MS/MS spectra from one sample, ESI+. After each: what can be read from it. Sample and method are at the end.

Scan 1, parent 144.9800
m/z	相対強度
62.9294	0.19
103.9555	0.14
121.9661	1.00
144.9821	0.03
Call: Likely inorganic or metal-containing ion. A better scan would help confirm this. RT 434 s.

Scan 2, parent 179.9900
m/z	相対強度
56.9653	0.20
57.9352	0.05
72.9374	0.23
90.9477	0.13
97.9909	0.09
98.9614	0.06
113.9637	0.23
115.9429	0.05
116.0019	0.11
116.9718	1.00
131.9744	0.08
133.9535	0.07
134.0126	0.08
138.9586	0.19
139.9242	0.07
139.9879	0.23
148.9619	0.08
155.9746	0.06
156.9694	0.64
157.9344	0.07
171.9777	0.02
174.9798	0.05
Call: Likely inorganic or metal-containing ion. RT 435 s.

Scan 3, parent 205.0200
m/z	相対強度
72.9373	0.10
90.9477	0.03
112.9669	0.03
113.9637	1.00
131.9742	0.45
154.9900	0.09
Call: Likely inorganic or metal-containing ion. RT 436 s.

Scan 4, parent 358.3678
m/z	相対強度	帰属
60.0418	0.02
60.0448	0.13	C2H6NO+
70.0655	0.03	C4H8N+
81.0700	0.04	C6H9+
81.9092	0.03
88.0758	0.11	C4H10NO+
106.0863	0.05	C4H12NO2+
125.8597	0.03
280.3002	0.05	C19H38N+
281.9340	0.03
309.0958	0.03
340.3210	0.16
358.3674	1.00	precursor
Call: Ion formula C22H48NO2+; adduct and structure open. A better scan would help confirm this. RT 436 s.
Chance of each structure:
behenic-acid, CCCCCCCCCCCCCCCCCCCCCC(=O)O as [M+NH4]+: 14%
1-(dimethylamino)-3,7,11,15-tetramethylhexadecane-2,3-diol, CC(C)CCCC(C)CCCC(C)CCCC(C)(O)C(O)CN(C)C as [M+H]+: 3%
something else: 83%

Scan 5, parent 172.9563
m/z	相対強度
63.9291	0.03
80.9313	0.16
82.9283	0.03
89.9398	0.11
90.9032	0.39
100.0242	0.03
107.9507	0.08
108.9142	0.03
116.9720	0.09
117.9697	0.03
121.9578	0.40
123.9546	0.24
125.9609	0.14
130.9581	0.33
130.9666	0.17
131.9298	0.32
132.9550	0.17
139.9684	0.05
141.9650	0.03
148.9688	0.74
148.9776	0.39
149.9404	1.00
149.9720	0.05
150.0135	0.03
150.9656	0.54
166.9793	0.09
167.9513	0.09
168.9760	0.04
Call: Likely inorganic or metal-containing ion. RT 436 s.

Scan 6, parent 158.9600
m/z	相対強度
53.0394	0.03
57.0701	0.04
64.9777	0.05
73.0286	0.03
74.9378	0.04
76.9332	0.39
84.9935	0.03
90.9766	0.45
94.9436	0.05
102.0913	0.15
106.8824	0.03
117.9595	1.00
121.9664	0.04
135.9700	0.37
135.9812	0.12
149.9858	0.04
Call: Likely inorganic or metal-containing ion. RT 440 s.

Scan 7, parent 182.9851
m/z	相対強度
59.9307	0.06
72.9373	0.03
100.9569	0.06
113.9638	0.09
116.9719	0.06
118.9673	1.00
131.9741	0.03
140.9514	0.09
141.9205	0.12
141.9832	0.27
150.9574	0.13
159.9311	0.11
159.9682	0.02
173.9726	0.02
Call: Likely inorganic or metal-containing ion. RT 440 s.

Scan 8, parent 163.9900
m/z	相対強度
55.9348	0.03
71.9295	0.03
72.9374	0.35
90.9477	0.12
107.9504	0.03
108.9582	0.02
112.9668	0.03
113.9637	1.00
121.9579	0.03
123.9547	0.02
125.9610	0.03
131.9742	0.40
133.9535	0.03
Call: Likely inorganic or metal-containing ion. RT 443 s.

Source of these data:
Species: Rattus norvegicus
Mass spectrometer: Q Exactive
Extract: 50% MeOH
Material: cecum
Setting: site MI
Method: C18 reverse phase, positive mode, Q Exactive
Dataset: CMI - SEED - Cecum Metabolomics
Tags: rat, cecum, SEED, CMI
